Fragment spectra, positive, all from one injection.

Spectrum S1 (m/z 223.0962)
(223.0962 100)(C12H15O4+ (precursor)) (165.0547 35)(C9H9O3+ loss of C3H6O) (119.0491 27)(C8H7O+ loss of C4H8O3) (58.0656 24) (151.0751 23)(C9H11O2+ loss of C3H4O2) (93.0698 21)(C7H9+ loss of C5H6O4) (121.0648 18)(C8H9O+ loss of C4H6O3) (178.1221 16) (99.0440 16)(C5H7O2+ loss of C7H8O2) (141.9583 14)
Annotation: Ion C12H15O4+, likely [M+H]+ of C12H14O4; structure open. This scan alone may not settle the call. Elutes at 157 s.

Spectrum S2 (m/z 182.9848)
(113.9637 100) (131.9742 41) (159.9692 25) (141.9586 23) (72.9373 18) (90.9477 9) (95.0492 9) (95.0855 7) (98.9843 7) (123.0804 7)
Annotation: Reads as inorganic or metal-containing ion. Elutes at 158 s.

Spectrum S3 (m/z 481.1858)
(137.0597 100)(C8H9O2+) (297.1107 17)(C18H17O4+ loss of C9H12O4) (285.1122 14)(C17H17O4+ loss of C10H12O4) (265.0853 6)(C17H13O3+) (138.0629 6) (220.9501 3) (151.0393 3) (151.0748 3)
Annotation: Tentative composition C27H29O8+. Elutes at 159 s.

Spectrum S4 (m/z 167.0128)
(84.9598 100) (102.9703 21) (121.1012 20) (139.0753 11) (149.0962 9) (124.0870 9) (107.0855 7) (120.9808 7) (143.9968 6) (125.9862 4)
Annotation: Probably not a sample metabolite as such: calcium adduct ion, CaC5H7N2O2+. This scan alone may not settle the call. Elutes at 160 s.

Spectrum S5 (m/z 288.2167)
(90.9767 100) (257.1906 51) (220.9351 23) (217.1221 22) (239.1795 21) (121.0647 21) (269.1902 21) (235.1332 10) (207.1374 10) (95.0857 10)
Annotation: Tentative composition C15H30NO4+. Much of the strong signal is not assigned to this ion. Elutes at 160 s.

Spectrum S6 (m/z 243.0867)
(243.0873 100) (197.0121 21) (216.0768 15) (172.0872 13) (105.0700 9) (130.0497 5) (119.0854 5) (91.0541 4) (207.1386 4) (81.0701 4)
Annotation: Tentative composition C12H11N4O2+. Elutes at 161 s.

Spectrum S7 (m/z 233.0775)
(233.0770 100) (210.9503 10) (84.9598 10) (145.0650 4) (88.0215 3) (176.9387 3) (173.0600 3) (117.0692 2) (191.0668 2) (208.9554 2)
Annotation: The ion is C11H14NaO4+. This ion alone may not settle the call. Elutes at 162 s.

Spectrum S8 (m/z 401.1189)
(401.1197 100)(C19H22NaO8+ (precursor)) (89.0598 29)(C4H9O2+) (167.0697 15)(C9H11O3+) (191.1427 12)(C13H19O+) (133.1010 12)(C10H13+) (133.0856 9)(C6H13O3+) (234.0857 5)(C11H15NaO4+•) (102.0673 4) (137.0959 4)(C9H13O+) (204.0392 3)(C9H9NaO4+•)
Annotation: Ion C19H22NaO8+, likely [M+Na]+ of C19H22O8; structure open. This scan alone may not settle the call. Elutes at 163 s.

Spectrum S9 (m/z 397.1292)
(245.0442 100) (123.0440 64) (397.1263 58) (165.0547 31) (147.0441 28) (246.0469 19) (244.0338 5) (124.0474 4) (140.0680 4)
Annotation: Formula: undetermined. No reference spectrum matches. Elutes at 164 s.

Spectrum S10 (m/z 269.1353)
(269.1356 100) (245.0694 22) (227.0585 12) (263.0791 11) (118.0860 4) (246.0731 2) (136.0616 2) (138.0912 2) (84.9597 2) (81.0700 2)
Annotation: Fragments with one fitting formula: 118.0860 C5H12NO2+, 81.0700 C6H9+. Formula: undetermined. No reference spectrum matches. Elutes at 164 s.

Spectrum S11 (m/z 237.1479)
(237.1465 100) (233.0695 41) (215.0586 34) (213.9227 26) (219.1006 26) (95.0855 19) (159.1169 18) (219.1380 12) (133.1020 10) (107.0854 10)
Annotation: Precursor loses H2O to 219.1380. Fragments with one fitting formula: 159.1169 C12H15+, 133.1020 C10H13+, 107.0854 C8H11+, 95.0855 C7H11+. Formula: undetermined. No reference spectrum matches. Elutes at 164 s.

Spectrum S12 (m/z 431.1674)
(431.1674 100)(C21H28NaO8+ (precursor)) (234.0862 84)(C11H15NaO4+•) (235.0902 12) (219.0631 8)(C10H12NaO4+)
Annotation: Tentatively COc1cc(C(O)C(CO)Oc2c(OC)cc(CCCO)cc2OC)ccc1O (C21H28O8, [M+Na]+). Elutes at 165 s.
Possible structures for C21H28O8 [M+Na]+ (probability): COc1cc(C(O)C(CO)Oc2c(OC)cc(CCCO)cc2OC)ccc1O (66%); COc1cc(C(O)CCO)cc(Oc2c(OC)cc(CCCO)cc2OC)c1O (3%); none of these (31%)

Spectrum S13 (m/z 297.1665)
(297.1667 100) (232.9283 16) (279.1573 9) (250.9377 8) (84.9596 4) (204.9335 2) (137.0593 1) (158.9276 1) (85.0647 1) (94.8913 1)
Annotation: The ion is C14H26NaO5+. This ion alone may not settle the call. Elutes at 166 s.

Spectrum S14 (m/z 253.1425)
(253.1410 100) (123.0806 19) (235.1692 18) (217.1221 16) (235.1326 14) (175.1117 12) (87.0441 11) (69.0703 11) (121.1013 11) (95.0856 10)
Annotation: Precursor loses H2O to 235.1326, 2 H2O to 217.1221, C5H8O4 to 121.1013. Fragments with one fitting formula: 121.1013 C9H13+, 95.0856 C7H11+, 87.0441 C4H7O2+, 69.0703 C5H9+. Formula: undetermined. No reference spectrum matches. Elutes at 167 s.

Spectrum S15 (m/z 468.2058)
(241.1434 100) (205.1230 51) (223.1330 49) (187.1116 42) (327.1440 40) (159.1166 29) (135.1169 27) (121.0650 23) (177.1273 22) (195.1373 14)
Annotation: Fragments with one fitting formula: 159.1166 C12H15+, 135.1169 C10H15+. Formula: undetermined. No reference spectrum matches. Elutes at 168 s.

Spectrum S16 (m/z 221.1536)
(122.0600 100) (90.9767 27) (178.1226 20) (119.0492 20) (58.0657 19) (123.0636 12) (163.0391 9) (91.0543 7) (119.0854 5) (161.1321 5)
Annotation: The ion is C14H21O2+. Much of the strong signal is not assigned to this ion. Elutes at 168 s.

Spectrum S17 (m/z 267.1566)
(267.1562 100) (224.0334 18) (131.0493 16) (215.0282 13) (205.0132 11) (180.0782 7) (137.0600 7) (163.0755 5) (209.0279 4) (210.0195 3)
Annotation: Tentative composition C13H24NaO4+. This spectrum alone may not be enough to confirm it. Elutes at 169 s.

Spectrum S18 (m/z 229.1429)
(133.1013 100)(C10H13+ loss of C2H8O4) (193.1219 71)(C12H17O2+ loss of 2 H2O) (151.1118 61)(C10H15O+ loss of C2H6O3) (169.1221 60)(C10H17O2+ loss of C2H4O2) (213.1120 48)(C11H17O4+ loss of CH4) (93.0699 47)(C7H9+ loss of C5H12O4) (95.0855 41)(C7H11+ loss of C5H10O4) (147.1171 37)(C11H15+ loss of CH6O4) (81.0701 36)(C6H9+ loss of C6H12O4) (99.0441 36)(C5H7O2+ loss of C7H14O2)
Annotation: Ion C12H21O4+, likely [M+H]+ of C12H20O4; structure open. Elutes at 170 s.

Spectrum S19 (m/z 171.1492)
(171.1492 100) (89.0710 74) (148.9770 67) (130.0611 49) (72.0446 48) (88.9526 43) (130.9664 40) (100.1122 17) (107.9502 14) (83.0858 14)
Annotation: Tentatively 3-Cyclohexyl-1,1-dimethylurea, CN(C)C(=O)NC1CCCCC1 (C9H18N2O, [M+H]+). Elutes at 171 s.

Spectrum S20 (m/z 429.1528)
(429.1528 100)(C21H26NaO8+ (precursor)) (204.0759 82)(C10H13NaO3+•) (399.1425 22)(C20H24NaO7+ loss of CH2O) (232.0705 13)(C11H13NaO4+•) (231.0641 5) (217.0478 4)(C10H10NaO4+) (189.0532 3)(C9H10NaO3+) (205.0815 3) (374.6848 3) (74.9337 3)
Annotation: Tentatively COc1cc(CCCO)ccc1OC(CO)C(=O)c1cc(OC)c(O)c(OC)c1 (C21H26O8, [M+Na]+). Elutes at 173 s.
Possible structures for C21H26O8 [M+Na]+ (probability): COc1cc(CCCO)ccc1OC(CO)C(=O)c1cc(OC)c(O)c(OC)c1 (51%); none of these (49%)

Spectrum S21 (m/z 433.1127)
(208.0730 100)(C11H12O4+•) (251.0549 64)(C12H11O6+ loss of C9H10O4) (167.0703 63)(C9H11O3+) (181.0495 59)(C9H9O4+) (196.0729 56)(C10H12O4+•) (226.0837 53)(C11H14O5+•) (209.0446 46)(C10H9O5+) (221.0445 43)(C11H9O5+) (195.0654 30)(C10H11O4+) (165.0550 27)(C9H9O3+)
Annotation: Tentative composition C21H21O10+. Elutes at 175 s.

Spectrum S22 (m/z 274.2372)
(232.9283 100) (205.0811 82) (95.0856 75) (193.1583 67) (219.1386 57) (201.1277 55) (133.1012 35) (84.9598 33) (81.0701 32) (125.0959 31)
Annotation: Tentative composition C15H32NO3+. This spectrum alone may not be enough to confirm it. Elutes at 177 s.

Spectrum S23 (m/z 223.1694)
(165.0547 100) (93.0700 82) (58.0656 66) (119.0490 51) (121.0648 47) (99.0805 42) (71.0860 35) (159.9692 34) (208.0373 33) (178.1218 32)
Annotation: Tentative composition C14H23O2+. Elutes at 177 s.

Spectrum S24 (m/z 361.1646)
(181.0858 100)(C10H13O3+ loss of C10H12O3) (291.1938 59) (189.0911 54)(C12H13O2+ loss of C8H12O4) (137.0967 53)(C9H13O+) (167.0700 53)(C9H11O3+ loss of C11H14O3) (81.0700 46)(C6H9+) (99.0807 44)(C6H11O+) (211.1331 33)(C12H19O3+ loss of C8H6O3) (93.0699 28)(C7H9+) (163.0757 25)(C10H11O2+ loss of C10H14O4)
Annotation: Tentative composition C20H25O6+. Elutes at 179 s.

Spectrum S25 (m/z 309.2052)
(291.1929 100) (309.2032 87)(C18H29O4+ (precursor)) (99.0804 58)(C6H11O+) (81.0701 58)(C6H9+) (273.1846 48)(C18H25O2+ loss of 2 H2O) (124.9520 43) (245.0471 38) (125.0959 25)(C8H13O+ loss of C10H16O3) (97.1010 23)(C7H13+) (67.0546 22)(C5H7+)
Annotation: The ion is C18H29O4+. Elutes at 179 s.

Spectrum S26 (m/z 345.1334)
(285.1117 100)(C17H17O4+ loss of C2H4O2) (327.1226 53)(C19H19O5+ loss of H2O) (253.0857 38)(C16H13O3+ loss of C3H8O3) (286.1149 23) (137.0599 22)(C8H9O2+) (221.0600 15) (309.1115 15)(C19H17O4+ loss of 2 H2O) (203.0702 13)(C12H11O3+ loss of C7H10O3) (225.0911 13)(C15H13O2+ loss of C4H8O4) (328.1260 12)
Annotation: Ion C19H21O6+, likely [M+H]+ of C19H20O6; structure open. Elutes at 181 s.

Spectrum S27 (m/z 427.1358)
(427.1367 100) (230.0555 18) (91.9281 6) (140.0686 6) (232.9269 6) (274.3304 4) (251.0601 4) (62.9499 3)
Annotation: Tentative composition C21H24NaO8+. Elutes at 181 s.

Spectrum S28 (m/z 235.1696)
(235.1694 100)(C15H23O2+ (precursor)) (217.1226 25) (193.1588 19)(C13H21O+ loss of C2H2O) (175.1479 18)(C13H19+ loss of C2H4O2) (119.0854 17)(C9H11+ loss of C6H12O2) (171.1168 16)(C13H15+ loss of C2H8O2) (179.1063 16)(C11H15O2+ loss of C4H8) (123.0805 16)(C8H11O+ loss of C7H12O) (121.1012 16)(C9H13+ loss of C6H10O2) (57.0704 15)(C4H9+ loss of C11H14O2)
Annotation: Ion C15H23O2+, likely [M+H]+ of C15H22O2; structure open. Elutes at 182 s.

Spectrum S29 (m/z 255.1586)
(232.9282 100) (250.9386 71) (195.1379 69)(C12H19O2+ loss of C2H4O2) (84.9598 68) (237.1483 65)(C14H21O3+ loss of H2O) (133.1012 65)(C10H13+ loss of C4H10O4) (219.1382 56)(C14H19O2+ loss of 2 H2O) (204.9339 53) (119.0859 43)(C9H11+ loss of C5H12O4) (159.1171 42)(C12H15+ loss of C2H8O4)
Annotation: The ion is C14H23O4+. Elutes at 182 s.
Possible structures for C14H22O4 [M+H]+ (probability): aspergillide A, CC1CCCC=CC2CCC(O)C(CC(=O)O1)O2 (14%); CC(C)C1CCC(CO)=CC1C=C(CO)C(=O)O (3%); none of these (83%)

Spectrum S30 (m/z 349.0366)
(187.0753 100) (161.0596 38)(C10H9O2+ loss of C2H5KN4O2S) (349.0360 34)(C12H14KN4O4S+ (precursor)) (217.0861 12)(C9H14KN4+ loss of C3O4S) (131.0490 11)(C9H7O+) (199.0753 10) (188.0779 9) (81.0701 8)(C6H9+) (185.0570 7) (261.0463 7)(C11H14KN2OS+ loss of CN2O3)
Annotation: Likely Sulfadimethoxine, COc1cc(NS(=O)(=O)c2ccc(N)cc2)nc(OC)n1 (C12H14N4O4S, [M+K]+). This scan alone may not settle the call. Elutes at 184 s.
Possible structures for C12H14N4O4S [M+K]+ (probability): Sulfadimethoxine, COc1cc(NS(=O)(=O)c2ccc(N)cc2)nc(OC)n1 (75%); none of these (25%)

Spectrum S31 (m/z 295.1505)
(295.1519 100)(C14H24NaO5+ (precursor)) (259.1693 32) (121.1012 19)(C9H13+ loss of C5H11NaO5) (273.1014 18) (277.1798 17) (115.0757 14)(C6H11O2+ loss of C8H13NaO3) (97.0653 12)(C6H9O+ loss of C8H15NaO4) (69.0705 12)(C5H9+) (213.1649 12) (107.0859 12)(C8H11+ loss of C6H13NaO5)
Annotation: Tentative composition C14H24NaO5+. This scan alone may not settle the call. Elutes at 186 s.

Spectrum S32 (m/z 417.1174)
(417.1182 100)(C21H21O9+ (precursor)) (151.0391 65)(C8H7O3+) (161.0600 61)(C10H9O2+) (192.0785 55)(C11H12O3+•) (178.0626 50)(C10H10O3+•) (207.0291 41)(C10H7O5+) (221.0441 37)(C11H9O5+ loss of C10H12O4) (367.0813 36)(C20H15O7+ loss of CH6O2) (167.0706 33)(C9H11O3+) (132.0573 33)(C9H8O+•)
Annotation: Tentatively Clemiscosin D, COc1cc(C2Oc3c(c(OC)cc4ccc(=O)oc34)OC2CO)cc(OC)c1O or a related isomer (C21H20O9, [M+H]+). Elutes at 186 s.
Possible structures for C21H20O9 [M+H]+ (probability): Cleomiscosin C, COc1cc(C2Oc3c(OC)cc4ccc(=O)oc4c3OC2CO)cc(OC)c1O (14%); Clemiscosin D, COc1cc(C2Oc3c(c(OC)cc4ccc(=O)oc34)OC2CO)cc(OC)c1O (7%); Aleuritin, COc1cc(C2Oc3c(OC)cc4oc(=O)ccc4c3OC2CO)cc(OC)c1O (4%); none of these (75%)

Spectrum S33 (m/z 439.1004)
(439.0994 100)(C21H20NaO9+ (precursor)) (244.0337 67)(C11H9NaO5+•) (201.0527 28)(C10H10NaO3+) (187.0365 23)(C9H8NaO3+) (245.0392 22) (218.0553 21)(C10H11NaO4+•) (140.0681 10) (243.0266 9)(C11H8NaO5+ loss of C10H12O4) (369.1587 9) (229.0122 8)
Annotation: Tentative composition C21H20NaO9+. This scan alone may not settle the call. Elutes at 186 s.
Possible structures for C21H20O9 [M+Na]+ (probability): Cleomiscosin C, COc1cc(C2Oc3c(OC)cc4ccc(=O)oc4c3OC2CO)cc(OC)c1O (9%); Aleuritin, COc1cc(C2Oc3c(OC)cc4oc(=O)ccc4c3OC2CO)cc(OC)c1O (4%); none of these (87%)

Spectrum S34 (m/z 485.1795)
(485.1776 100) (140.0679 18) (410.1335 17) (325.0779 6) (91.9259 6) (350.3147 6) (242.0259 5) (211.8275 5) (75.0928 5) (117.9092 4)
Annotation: Tentative composition C24H30NaO9+. This scan alone may not settle the call. Elutes at 187 s.

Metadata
Species: Mus musculus
MS platform: Q Exactive
Preparation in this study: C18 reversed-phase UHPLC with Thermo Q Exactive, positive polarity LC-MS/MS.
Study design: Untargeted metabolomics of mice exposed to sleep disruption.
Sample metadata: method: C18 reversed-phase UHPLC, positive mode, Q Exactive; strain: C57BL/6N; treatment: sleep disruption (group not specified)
Data set: ONR MouseStudy
Accession: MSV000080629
